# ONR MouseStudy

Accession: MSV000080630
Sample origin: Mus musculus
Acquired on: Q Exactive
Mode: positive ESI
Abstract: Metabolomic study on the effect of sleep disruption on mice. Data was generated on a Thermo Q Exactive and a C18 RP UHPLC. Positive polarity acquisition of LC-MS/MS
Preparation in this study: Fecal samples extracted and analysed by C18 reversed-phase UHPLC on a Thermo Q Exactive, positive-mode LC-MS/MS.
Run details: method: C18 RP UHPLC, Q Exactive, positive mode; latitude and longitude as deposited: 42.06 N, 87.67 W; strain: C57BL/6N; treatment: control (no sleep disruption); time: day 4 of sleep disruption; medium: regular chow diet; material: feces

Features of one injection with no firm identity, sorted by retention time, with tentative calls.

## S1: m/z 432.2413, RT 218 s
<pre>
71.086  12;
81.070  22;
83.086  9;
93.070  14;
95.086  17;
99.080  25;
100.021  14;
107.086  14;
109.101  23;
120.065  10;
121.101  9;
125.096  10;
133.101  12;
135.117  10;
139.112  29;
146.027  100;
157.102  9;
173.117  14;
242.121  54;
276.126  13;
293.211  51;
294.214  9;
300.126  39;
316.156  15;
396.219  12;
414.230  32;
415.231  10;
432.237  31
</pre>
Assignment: Ion C21H38NO6S+, likely [M+H]+ of C21H37NO6S; structure open.
Fragment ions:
- 432.237 precursor
- 414.230 C21H36NO5S+
- 396.219 C21H34NO4S+
- 316.156 C15H26NO4S+
- 300.126 C14H22NO4S+
- 293.211 C18H29O3+
- 276.126 C12H22NO4S+
- 242.121 C12H20NO2S+
- 173.117 C9H17O3+
- 157.102 C12H13+
- 146.027 C5H8NO2S+
- 139.112 C9H15O+
- 135.117 C10H15+
- 133.101 C10H13+
- 125.096 C8H13O+
- 120.065 C4H10NO3+
- 109.101 C8H13+
- 107.086 C8H11+
- 100.021 C4H6NS+
- 99.080 C6H11O+
- 95.086 C7H11+
- 93.070 C7H9+
- 83.086 C6H11+
- 81.070 C6H9+
- 71.086 C5H11+

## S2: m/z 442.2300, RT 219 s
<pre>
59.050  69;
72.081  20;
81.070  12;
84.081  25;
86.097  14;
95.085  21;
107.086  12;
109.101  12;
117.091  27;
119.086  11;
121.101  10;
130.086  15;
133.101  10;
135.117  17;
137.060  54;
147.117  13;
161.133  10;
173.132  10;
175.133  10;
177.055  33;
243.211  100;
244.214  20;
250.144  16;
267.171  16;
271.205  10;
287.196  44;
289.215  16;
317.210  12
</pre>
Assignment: Ion formula probably C22H36NO6S+.
Fragment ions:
- 317.210 C20H29O3+
- 289.215 C19H29O2+
- 271.205 C19H27O+
- 250.144 C14H20NO3+
- 243.211 C18H27+
- 177.055 C10H9O3+
- 175.133 C9H19O3+
- 173.132 C13H17+
- 161.133 C12H17+
- 147.117 C11H15+
- 137.060 C8H9O2+
- 135.117 C10H15+
- 133.101 C10H13+
- 130.086 C6H12NO2+
- 119.086 C9H11+
- 117.091 C6H13O2+
- 109.101 C8H13+
- 107.086 C8H11+
- 95.085 C7H11+
- 86.097 C5H12N+
- 84.081 C5H10N+
- 81.070 C6H9+
- 72.081 C4H10N+
- 59.050 C3H7O+

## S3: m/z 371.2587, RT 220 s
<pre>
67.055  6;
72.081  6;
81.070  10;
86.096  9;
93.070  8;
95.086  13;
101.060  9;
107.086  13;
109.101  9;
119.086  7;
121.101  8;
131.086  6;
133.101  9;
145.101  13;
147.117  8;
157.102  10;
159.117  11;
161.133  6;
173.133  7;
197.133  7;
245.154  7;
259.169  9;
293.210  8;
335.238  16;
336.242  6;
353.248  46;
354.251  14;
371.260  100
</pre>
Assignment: Neutral losses: H2O to 353.248, 2 H2O to 335.238, C6H6 to 293.210. By mass alone: 173.133 C13H17+, 161.133 C12H17+, 159.117 C12H15+, 157.102 C12H13+, 147.117 C11H15+, 145.101 C11H13+, 133.101 C10H13+, 131.086 C10H11+, 119.086 C9H11+, 109.101 C8H13+, 107.086 C8H11+, 95.086 C7H11+, 93.070 C7H9+, 86.096 C5H12N+, 81.070 C6H9+, 72.081 C4H10N+, 67.055 C5H7+.

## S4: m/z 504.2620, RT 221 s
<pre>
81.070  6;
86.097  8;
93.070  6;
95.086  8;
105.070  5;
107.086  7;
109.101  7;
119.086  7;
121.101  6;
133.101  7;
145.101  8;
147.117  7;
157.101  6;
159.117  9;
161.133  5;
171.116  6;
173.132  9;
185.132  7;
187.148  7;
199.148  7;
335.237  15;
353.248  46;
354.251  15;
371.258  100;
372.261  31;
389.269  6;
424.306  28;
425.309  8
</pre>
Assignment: The ion is C24H42NO8S+. A better scan would help confirm this.

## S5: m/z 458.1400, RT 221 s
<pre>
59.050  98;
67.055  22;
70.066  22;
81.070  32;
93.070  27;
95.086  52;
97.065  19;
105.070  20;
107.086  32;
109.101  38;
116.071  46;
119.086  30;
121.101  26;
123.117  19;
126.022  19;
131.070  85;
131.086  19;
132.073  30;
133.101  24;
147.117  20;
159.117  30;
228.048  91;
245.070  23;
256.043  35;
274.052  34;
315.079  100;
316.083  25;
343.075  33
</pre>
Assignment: Ranked ion formulas (unconfirmed): C18H24N3O11+, score 0.27. By mass alone: 159.117 C12H15+, 147.117 C11H15+, 133.101 C10H13+, 131.086 C10H11+, 123.117 C9H15+, 119.086 C9H11+, 116.071 C5H10NO2+, 109.101 C8H13+, 107.086 C8H11+, 105.070 C8H9+, 95.086 C7H11+, 93.070 C7H9+, 81.070 C6H9+, 70.066 C4H8N+, 67.055 C5H7+, 59.050 C3H7O+.

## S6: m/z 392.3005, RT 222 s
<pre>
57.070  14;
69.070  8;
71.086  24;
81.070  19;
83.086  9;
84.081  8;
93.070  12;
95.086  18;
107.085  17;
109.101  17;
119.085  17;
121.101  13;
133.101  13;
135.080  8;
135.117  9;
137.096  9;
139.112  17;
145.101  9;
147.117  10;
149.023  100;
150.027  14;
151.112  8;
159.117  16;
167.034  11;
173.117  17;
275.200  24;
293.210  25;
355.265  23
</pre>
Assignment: By mass alone: 159.117 C12H15+, 147.117 C11H15+, 145.101 C11H13+, 135.117 C10H15+, 133.101 C10H13+, 119.085 C9H11+, 109.101 C8H13+, 107.085 C8H11+, 95.086 C7H11+, 93.070 C7H9+, 84.081 C5H10N+, 83.086 C6H11+, 81.070 C6H9+, 71.086 C5H11+, 69.070 C5H9+, 57.070 C4H9+.

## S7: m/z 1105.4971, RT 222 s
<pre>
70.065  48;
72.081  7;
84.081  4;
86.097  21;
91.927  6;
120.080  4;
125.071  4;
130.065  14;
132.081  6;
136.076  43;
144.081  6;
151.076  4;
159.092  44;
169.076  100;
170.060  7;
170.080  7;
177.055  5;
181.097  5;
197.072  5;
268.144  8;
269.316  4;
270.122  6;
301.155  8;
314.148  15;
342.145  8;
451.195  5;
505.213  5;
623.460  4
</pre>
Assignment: By mass alone: 144.081 C10H10N+, 132.081 C9H10N+, 130.065 C9H8N+, 86.097 C5H12N+, 72.081 C4H10N+, 70.065 C4H8N+.

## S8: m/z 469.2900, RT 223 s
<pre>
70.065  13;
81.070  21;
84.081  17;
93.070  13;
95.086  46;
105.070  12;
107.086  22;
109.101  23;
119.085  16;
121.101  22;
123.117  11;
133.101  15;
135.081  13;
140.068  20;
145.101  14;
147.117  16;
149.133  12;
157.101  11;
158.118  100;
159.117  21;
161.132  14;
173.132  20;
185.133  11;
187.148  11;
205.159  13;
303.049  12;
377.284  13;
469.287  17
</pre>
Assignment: Ranked ion formulas (unconfirmed): C24H41N2O7+, score 0.72. The first would be C24H40N2O7 as [M+H]+. If C24H41N2O7+: fragments: 205.159 C14H21O+, 187.148 C14H19+, 185.133 C14H17+, 173.132 C13H17+, 161.132 C12H17+, 159.117 C12H15+, 158.118 C8H16NO2+, 157.101 C12H13+, 149.133 C11H17+, 147.117 C11H15+, 145.101 C11H13+, 135.081 C9H11O+, 133.101 C10H13+, 123.117 C9H15+, 119.085 C9H11+, 109.101 C8H13+, 107.086 C8H11+, 105.070 C8H9+, 95.086 C7H11+, 93.070 C7H9+, 84.081 C5H10N+, 81.070 C6H9+, 70.065 C4H8N+.

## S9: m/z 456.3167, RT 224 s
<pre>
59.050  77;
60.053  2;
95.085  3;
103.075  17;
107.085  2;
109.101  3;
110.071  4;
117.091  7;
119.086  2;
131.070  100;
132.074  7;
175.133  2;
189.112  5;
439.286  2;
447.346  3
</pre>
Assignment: Ion C21H46NO9+, likely [M+NH4]+ of C21H42O9; structure open. A better scan would help confirm this.
Fragment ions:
- 189.112 C9H17O4+
- 131.070 C6H11O3+
- 117.091 C6H13O2+
- 103.075 C5H11O2+
- 59.050 C3H7O+
Ranked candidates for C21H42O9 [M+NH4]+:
- CC(O)COC(C)COC(C)COC(C)COC(C)COC(C)COC(C)C(=O)O (in silico) 10%
- other 90%

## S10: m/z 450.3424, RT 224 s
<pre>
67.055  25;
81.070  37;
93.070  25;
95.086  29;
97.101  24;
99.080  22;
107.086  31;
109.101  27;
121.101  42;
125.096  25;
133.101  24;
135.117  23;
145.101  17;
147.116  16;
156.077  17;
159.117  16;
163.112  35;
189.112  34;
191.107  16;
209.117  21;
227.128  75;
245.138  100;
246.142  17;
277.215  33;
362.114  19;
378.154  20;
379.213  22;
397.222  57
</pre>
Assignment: By mass alone: 159.117 C12H15+, 145.101 C11H13+, 135.117 C10H15+, 133.101 C10H13+, 109.101 C8H13+, 107.086 C8H11+, 97.101 C7H13+, 95.086 C7H11+, 93.070 C7H9+, 81.070 C6H9+, 67.055 C5H7+.

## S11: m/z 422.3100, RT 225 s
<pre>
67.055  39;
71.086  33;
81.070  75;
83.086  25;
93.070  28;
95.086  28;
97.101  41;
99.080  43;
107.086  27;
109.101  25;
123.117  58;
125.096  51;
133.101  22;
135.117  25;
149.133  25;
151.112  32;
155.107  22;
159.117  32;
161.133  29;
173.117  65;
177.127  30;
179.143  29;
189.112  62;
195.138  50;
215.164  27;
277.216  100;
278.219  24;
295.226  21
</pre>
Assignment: Likely the lipid MG 18:1;O3 (C21H40O7, [M+NH4]+).
Fragment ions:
- 295.226 C18H31O3+
- 277.216 C18H29O2+
- 215.164 C12H23O3+
- 195.138 C12H19O2+
- 189.112 C9H17O4+
- 179.143 C12H19O+
- 177.127 C12H17O+
- 173.117 C9H17O3+
- 161.133 C12H17+
- 159.117 C12H15+
- 155.107 C9H15O2+
- 151.112 C10H15O+
- 149.133 C11H17+
- 135.117 C10H15+
- 133.101 C10H13+
- 125.096 C8H13O+
- 123.117 C9H15+
- 109.101 C8H13+
- 107.086 C8H11+
- 99.080 C6H11O+
- 97.101 C7H13+
- 95.086 C7H11+
- 93.070 C7H9+
- 83.086 C6H11+
- 81.070 C6H9+
- 71.086 C5H11+
- 67.055 C5H7+

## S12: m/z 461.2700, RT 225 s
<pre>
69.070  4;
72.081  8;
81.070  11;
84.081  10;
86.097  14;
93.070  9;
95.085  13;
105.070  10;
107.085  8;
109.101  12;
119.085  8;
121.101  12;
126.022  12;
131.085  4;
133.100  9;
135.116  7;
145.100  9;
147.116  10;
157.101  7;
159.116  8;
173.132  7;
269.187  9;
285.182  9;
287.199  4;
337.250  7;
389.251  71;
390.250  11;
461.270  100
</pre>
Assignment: By mass alone: 119.085 C9H11+, 109.101 C8H13+, 105.070 C8H9+, 95.085 C7H11+, 93.070 C7H9+, 86.097 C5H12N+, 84.081 C5H10N+, 81.070 C6H9+, 72.081 C4H10N+, 69.070 C5H9+.

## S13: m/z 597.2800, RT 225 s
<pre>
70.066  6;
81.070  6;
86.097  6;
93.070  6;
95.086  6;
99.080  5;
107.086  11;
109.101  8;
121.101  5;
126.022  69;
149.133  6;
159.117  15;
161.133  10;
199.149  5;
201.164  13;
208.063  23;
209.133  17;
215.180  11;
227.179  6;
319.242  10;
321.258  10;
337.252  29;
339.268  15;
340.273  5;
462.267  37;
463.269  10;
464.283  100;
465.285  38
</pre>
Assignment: By mass alone: 161.133 C12H17+, 159.117 C12H15+, 149.133 C11H17+, 109.101 C8H13+, 107.086 C8H11+, 95.086 C7H11+, 93.070 C7H9+, 86.097 C5H12N+, 81.070 C6H9+, 70.066 C4H8N+.

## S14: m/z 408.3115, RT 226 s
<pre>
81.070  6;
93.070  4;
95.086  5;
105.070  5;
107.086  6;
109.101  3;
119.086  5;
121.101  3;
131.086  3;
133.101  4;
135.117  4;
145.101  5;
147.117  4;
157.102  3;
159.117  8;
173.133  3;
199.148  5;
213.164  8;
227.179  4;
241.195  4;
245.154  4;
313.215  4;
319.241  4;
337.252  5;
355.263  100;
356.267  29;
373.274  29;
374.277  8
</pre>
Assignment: Tentatively 7alpha-hydroxy-3-oxo-5beta-cholan-24-oate, CC(CCC(=O)O)C1CCC2C3C(O)CC4CC(=O)CCC4(C)C3CCC12C or a related isomer (C24H38O4, [M+NH4]+).
Fragment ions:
- 373.274 C24H37O3+
- 355.263 C24H35O2+
- 337.252 C24H33O+
- 313.215 C21H29O2+
- 213.164 C16H21+
- 199.148 C15H19+
- 159.117 C12H15+
- 147.117 C11H15+
- 145.101 C11H13+
- 135.117 C10H15+
- 133.101 C10H13+
- 119.086 C9H11+
- 107.086 C8H11+
- 105.070 C8H9+
- 95.086 C7H11+
- 81.070 C6H9+
Ranked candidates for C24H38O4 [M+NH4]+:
- Apocholic acid, CC(CCC(=O)O)C1CCC2=C3CCC4CC(O)CCC4(C)C3CC(O)C21C 30%
- 7alpha-hydroxy-3-oxo-5beta-cholan-24-oate, CC(CCC(=O)O)C1CCC2C3C(O)CC4CC(=O)CCC4(C)C3CCC12C 12%
- other 58%

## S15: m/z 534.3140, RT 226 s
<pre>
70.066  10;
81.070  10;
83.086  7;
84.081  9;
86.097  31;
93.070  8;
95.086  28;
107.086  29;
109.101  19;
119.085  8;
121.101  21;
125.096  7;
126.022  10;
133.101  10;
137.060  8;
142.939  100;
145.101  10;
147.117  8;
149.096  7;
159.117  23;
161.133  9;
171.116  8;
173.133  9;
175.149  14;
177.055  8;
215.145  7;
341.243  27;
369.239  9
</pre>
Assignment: By mass alone: 173.133 C13H17+, 161.133 C12H17+, 159.117 C12H15+, 147.117 C11H15+, 145.101 C11H13+, 133.101 C10H13+, 119.085 C9H11+, 109.101 C8H13+, 107.086 C8H11+, 95.086 C7H11+, 93.070 C7H9+, 86.097 C5H12N+, 84.081 C5H10N+, 83.086 C6H11+, 81.070 C6H9+, 70.066 C4H8N+.

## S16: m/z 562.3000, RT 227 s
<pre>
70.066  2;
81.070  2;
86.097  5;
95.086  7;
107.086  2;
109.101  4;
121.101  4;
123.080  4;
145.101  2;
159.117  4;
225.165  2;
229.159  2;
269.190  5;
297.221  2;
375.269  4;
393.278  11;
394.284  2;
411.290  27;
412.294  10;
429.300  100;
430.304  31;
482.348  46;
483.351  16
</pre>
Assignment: Ion formula probably C27H48NO9S+.
Fragment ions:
- 482.348 C27H48NO6+
- 429.300 C24H45O4S+
- 411.290 C24H43O3S+
- 375.269 C24H39OS+
- 269.190 C19H25O+
- 123.080 C8H11O+
- 95.086 C7H11+

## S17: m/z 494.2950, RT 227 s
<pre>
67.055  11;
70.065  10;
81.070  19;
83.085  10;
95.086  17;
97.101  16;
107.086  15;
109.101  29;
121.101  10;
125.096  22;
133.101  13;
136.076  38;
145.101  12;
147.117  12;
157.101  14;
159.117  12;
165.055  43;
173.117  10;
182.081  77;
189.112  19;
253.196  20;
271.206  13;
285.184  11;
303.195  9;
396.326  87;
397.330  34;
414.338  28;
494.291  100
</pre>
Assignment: Ranked ion formulas (unconfirmed): C27H44NO5S+, score 0.25. Neutral losses: SO3 to 414.338. By mass alone: 159.117 C12H15+, 157.101 C12H13+, 147.117 C11H15+, 145.101 C11H13+, 133.101 C10H13+, 109.101 C8H13+, 107.086 C8H11+, 97.101 C7H13+, 95.086 C7H11+, 83.085 C6H11+, 81.070 C6H9+, 70.065 C4H8N+, 67.055 C5H7+.

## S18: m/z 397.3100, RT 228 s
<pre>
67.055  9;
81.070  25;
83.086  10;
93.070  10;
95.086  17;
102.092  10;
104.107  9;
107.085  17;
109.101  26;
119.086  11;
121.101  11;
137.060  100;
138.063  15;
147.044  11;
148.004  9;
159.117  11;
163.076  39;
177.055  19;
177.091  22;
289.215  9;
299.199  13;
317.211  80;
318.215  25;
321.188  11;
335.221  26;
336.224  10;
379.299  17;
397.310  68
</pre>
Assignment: Ion C27H41O2+, likely [M+H]+ of C27H40O2; structure open.
Fragment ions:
- 397.310 precursor
- 379.299 C27H39O+
- 299.199 C20H27O2+
- 289.215 C19H29O2+
- 177.091 C11H13O2+
- 163.076 C10H11O2+
- 159.117 C12H15+
- 147.044 C9H7O2+
- 137.060 C8H9O2+
- 119.086 C9H11+
- 109.101 C8H13+
- 107.085 C8H11+
- 95.086 C7H11+
- 93.070 C7H9+
- 83.086 C6H11+
- 81.070 C6H9+
- 67.055 C5H7+
Ranked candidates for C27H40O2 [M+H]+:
- delta-Tocotrienol, CC(C)=CCCC(C)=CCCC(C)=CCCC1(C)CCc2cc(O)cc(C)c2O1 25%
- CC(C)=CCCC(C)=CCCC(C)=CCCC1(C)CCc2cc(C)cc(O)c2O1 3%
- other 72%

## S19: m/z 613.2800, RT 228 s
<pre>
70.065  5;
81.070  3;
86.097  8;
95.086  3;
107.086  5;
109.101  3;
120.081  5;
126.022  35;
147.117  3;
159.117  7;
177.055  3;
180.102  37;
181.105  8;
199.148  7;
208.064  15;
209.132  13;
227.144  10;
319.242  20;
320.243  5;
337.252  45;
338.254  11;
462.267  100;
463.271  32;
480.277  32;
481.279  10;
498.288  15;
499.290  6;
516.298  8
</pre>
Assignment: Tentatively 3-Sulfocholyltaurine, CC(CCC(=O)NCCS(=O)(=O)O)C1CCC2C3C(O)CC4CC(OS(=O)(=O)O)CCC4(C)C3CC(O)C12C or a related isomer (C26H45NO10S2, [M+NH4]+). Class: Steroids and steroid derivatives.
Fragment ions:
- 516.298 C26H46NO7S+
- 498.288 C23H48NO6S2+
- 480.277 C22H42NO10+
- 227.144 C16H19O+
- 208.064 C7H14NO4S+
- 199.148 C15H19+
- 180.102 C10H14NO2+
- 159.117 C12H15+
- 126.022 C2H8NO3S+
- 120.081 C8H10N+
- 107.086 C8H11+
- 86.097 C5H12N+
- 70.065 C4H8N+
Ranked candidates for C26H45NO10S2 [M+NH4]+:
- 3-Sulfocholyltaurine, CC(CCC(=O)NCCS(=O)(=O)O)C1CCC2C3C(O)CC4CC(OS(=O)(=O)O)CCC4(C)C3CC(O)C12C 28%
- CC(CCC(=O)NCCS(=O)(=O)O)C1CCC2C3C(OS(=O)(=O)O)CC4CC(O)CCC4(C)C3CC(O)C12C 14%
- CC(CCC(=O)NCCS(=O)(=O)O)C1CCC2C3C(O)CC4CC(O)CCC4(C)C3CC(OS(=O)(=O)O)C12C (in silico) 3%
- other 55%
